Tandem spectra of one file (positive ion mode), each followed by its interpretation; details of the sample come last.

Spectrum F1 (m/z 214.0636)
strong (>30%): 214.064 [C10H13ClNO2+ precursor]
medium (5-30%): 199.040 [C9H10ClNO2+•] 184.053 [C9H11ClNO+] 186.032 [C8H9ClNO2+]
weak (<5%): 148.076 [C9H10NO+] 134.061 [C8H8NO+] 200.044 181.974
Interpretation: Best ion formula, uncertain: C10H13ClNO2+. tR 1273 s.
Possible structures for C10H12ClNO2 [M+H]+ (probability): CN(C)c1ccc(C(=O)OCCl)cc1 (in silico) (0.11); not listed (0.89)

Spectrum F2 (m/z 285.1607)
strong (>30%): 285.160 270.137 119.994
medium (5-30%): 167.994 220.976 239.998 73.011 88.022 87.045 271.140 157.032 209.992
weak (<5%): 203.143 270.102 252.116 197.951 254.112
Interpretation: Best ion formula, uncertain: C17H21N2O2+. This scan alone may not settle the call. tR 1362 s.

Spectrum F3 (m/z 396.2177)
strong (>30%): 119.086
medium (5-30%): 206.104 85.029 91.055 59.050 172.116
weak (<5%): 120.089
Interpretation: Small ions: 119.086 C9H11+, 91.055 C7H7+, 85.029 C4H5O2+, 59.050 C3H7O+. Candidate ion formulas, none certain: C16H34N3O6S+ (97% of fragment height). tR 1379 s.

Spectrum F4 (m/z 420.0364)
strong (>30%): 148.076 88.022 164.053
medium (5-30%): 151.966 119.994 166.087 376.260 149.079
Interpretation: Candidate ion formulas, none certain: C16H15NNaO9S+ (88% of fragment height). tR 1370 s.

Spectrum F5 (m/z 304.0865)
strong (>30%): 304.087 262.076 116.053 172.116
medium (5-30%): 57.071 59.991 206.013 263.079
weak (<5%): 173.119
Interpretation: Neutral losses: C2H2O to 262.076. Small ions: 57.071 C4H9+. Candidate ion formulas, none certain: C12H18NO6S+ (87% of fragment height). tR 1271 s.

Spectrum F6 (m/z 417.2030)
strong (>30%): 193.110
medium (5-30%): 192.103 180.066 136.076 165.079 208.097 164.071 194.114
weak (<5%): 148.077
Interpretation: Candidate ion formulas, none certain: C22H29N2O6+ (95% of fragment height). Top candidate: [M+H]+ of C22H28N2O6. Under C22H29N2O6+: peaks explained: 208.097 C11H14NO3+, 192.103 C11H14NO2+, 180.066 C9H10NO3+, 164.071 C9H10NO2+, 148.077 C9H10NO+, 136.076 C8H10NO+. tR 1208 s.

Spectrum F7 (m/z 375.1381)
strong (>30%): 196.043 [C9H10NO2S+] 224.075 [C11H14NO2S+] 209.051 [C10H11NO2S+•] 181.020 [C8H7NO2S+•]
medium (5-30%): 329.096 [C17H17N2O3S+] 210.059 182.027 [C8H8NO2S+] 118.066 [C8H8N+] 193.111 [C11H15NO2+•] 148.076 [C9H10NO+] 208.043 [C10H10NO2S+] 192.102 [C11H14NO2+] 180.012 [C8H6NO2S+] 357.129 [C19H21N2O3S+] 150.092 [C9H12NO+] 151.046 138.038 [C7H8NS+] 165.079 164.071 [C9H10NO2+] 94.066 [C6H8N+] 164.017 [C8H6NOS+] 137.030 311.085 197.046
weak (<5%): 162.055 [C9H8NO2+] 178.032 [C9H8NOS+] 152.053 144.044 [C9H6NO+]
Interpretation: Ion C19H23N2O4S+, likely [M+H]+ of C19H22N2O4S; structure open. tR 1410 s.

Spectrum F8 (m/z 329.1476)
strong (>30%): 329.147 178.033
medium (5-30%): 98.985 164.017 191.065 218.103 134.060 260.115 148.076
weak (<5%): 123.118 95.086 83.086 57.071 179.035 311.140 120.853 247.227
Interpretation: Small ions: 123.118 C9H15+, 95.086 C7H11+, 83.086 C6H11+, 57.071 C4H9+. tR 1305 s.

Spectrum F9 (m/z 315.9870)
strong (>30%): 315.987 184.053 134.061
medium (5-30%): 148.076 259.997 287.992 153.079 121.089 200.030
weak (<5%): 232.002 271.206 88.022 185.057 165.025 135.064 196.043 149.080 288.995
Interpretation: Neutral losses: CO to 287.992. Candidate ion formulas, none certain: C12H11ClNO3S2+ (79% of fragment height). tR 1436 s.

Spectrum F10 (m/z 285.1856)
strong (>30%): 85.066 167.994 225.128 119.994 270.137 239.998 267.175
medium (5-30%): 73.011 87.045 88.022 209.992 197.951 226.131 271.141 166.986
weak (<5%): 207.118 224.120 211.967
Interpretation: Ion C19H25O2+, likely [M+H]+ of C19H24O2; structure open. tR 1380 s.

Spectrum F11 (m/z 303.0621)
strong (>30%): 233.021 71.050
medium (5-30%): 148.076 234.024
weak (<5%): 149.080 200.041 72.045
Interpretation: Small ions: 71.050 C4H7O+. Candidate ion formulas, none certain: C14H11N2O6+ (69% of fragment height); C15H15N2OS2+ (80% of fragment height). Top candidate: [M+H]+ of C14H10N2O6. tR 1375 s.

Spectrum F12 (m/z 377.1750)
strong (>30%): 285.165 [C22H21+] 206.104 143.086 [C11H11+] 313.160 [C23H21O+]
medium (5-30%): 287.180 [C22H23+] 85.029 [C4H5O2+] 172.116 245.133 209.132 302.188 105.034 [C7H5O+] 243.118 [C19H15+] 331.170 [C23H23O2+] 293.185 119.086 [C9H11+] 145.102 [C11H13+] 253.123 [C17H17O2+] 57.071 [C4H9+] 105.070 [C8H9+] 207.118 [C16H15+] 116.053 286.167 129.070 [C10H9+] 270.141 169.102 [C13H13+] 292.203 303.177 [C22H23O+] 231.117
Interpretation: Ion C24H25O4+, likely [M+H]+ of C24H24O4; structure open. tR 1378 s.

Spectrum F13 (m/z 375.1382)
strong (>30%): 224.075 [C11H14NO2S+] 209.051 [C10H11NO2S+•]
medium (5-30%): 329.097 [C17H17N2O3S+] 182.028 [C8H8NO2S+] 193.110 [C11H15NO2+•] 302.187 293.187 192.103 [C11H14NO2+] 357.128 [C19H21N2O3S+] 118.066 [C8H8N+] 196.043 [C9H10NO2S+] 225.078
weak (<5%): 208.043 [C10H10NO2S+]
Interpretation: Ion C19H23N2O4S+, likely [M+H]+ of C19H22N2O4S; structure open. tR 1265 s.

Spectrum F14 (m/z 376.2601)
strong (>30%): 376.261 [C21H34N3O3+ precursor]
medium (5-30%): 302.187 [C17H24N3O2+] 293.186 292.203 [C16H26N3O2+ from *Nc1cc(NC(=O)C(C)(C)C)cc(NC(=O)C(C)(C)C)c1]
weak (<5%): 57.071 [C4H9+ from *C(C)(C)C] 209.129 [C11H17N2O2+] 358.250 225.078 209.051 303.190 275.176 224.075 210.055 218.130 [C12H16N3O+] 210.113 [C11H16NO3+] 294.190
Interpretation: Likely CC(C)(C)C(=O)Nc1cc(NC(=O)C(C)(C)C)cc(NC(=O)C(C)(C)C)c1 (C21H33N3O3, [M+H]+). tR 1259 s.
Possible structures for C21H33N3O3 [M+H]+ (probability): CC(C)(C)C(=O)Nc1cc(NC(=O)C(C)(C)C)cc(NC(=O)C(C)(C)C)c1 (0.76); not listed (0.24)

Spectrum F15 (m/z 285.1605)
strong (>30%): 270.137 [C16H18N2O2+•] 285.160 [C17H21N2O2+ precursor]
medium (5-30%): 225.128 [C16H17O+] 85.066 [C5H9O+] 270.102 271.140 88.022 267.174 255.114 [C15H15N2O2+]
weak (<5%): 95.086 [C7H11+] 109.102 [C8H13+] 119.994
Interpretation: Best ion formula, uncertain: C17H21N2O2+. tR 1276 s.

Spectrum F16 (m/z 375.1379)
strong (>30%): 196.043 [C9H10NO2S+] 181.020 [C8H7NO2S+•]
medium (5-30%): 210.059 [C10H12NO2S+] 329.096 [C17H17N2O3S+] 118.066 [C8H8N+] 180.012 [C8H6NO2S+] 164.071 [C9H10NO2+] 148.076 [C9H10NO+] 182.027 137.030
weak (<5%): 357.127 138.038 [C7H8NS+] 197.047 150.092 [C9H12NO+] 152.053 [C8H10NS+] 162.055 164.017 [C8H6NOS+]
Interpretation: Ion C19H23N2O4S+, likely [M+H]+ of C19H22N2O4S; structure open. tR 1349 s.

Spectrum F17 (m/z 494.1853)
strong (>30%): 448.144 [C25H23ClN3O3+] 182.037 [C9H9ClNO+] 315.090 [C17H16ClN2O2+] 195.069 [C10H12ClN2+]
medium (5-30%): 449.146 343.111 162.092 [C10H12NO+] 328.122 [C18H19ClN3O+]
weak (<5%): 316.094
Interpretation: Ion C27H29ClN3O4+, likely [M+H]+ of C27H28ClN3O4; structure open. tR 1280 s.

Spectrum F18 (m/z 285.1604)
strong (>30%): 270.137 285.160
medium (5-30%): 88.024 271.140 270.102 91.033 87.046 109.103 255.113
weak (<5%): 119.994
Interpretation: Best ion formula, uncertain: C17H21N2O2+. This scan alone may not settle the call. tR 1243 s.

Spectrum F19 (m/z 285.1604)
strong (>30%): 270.137 [C16H18N2O2+•] 285.160 [C17H21N2O2+ precursor]
medium (5-30%): 271.141 255.113
weak (<5%): 270.102
Interpretation: Ion C17H21N2O2+, likely [M+H]+ of C17H20N2O2; structure open. tR 1319 s.

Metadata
Source given for the study: environmental samples
Method: hydroxyl derivatization
Dataset: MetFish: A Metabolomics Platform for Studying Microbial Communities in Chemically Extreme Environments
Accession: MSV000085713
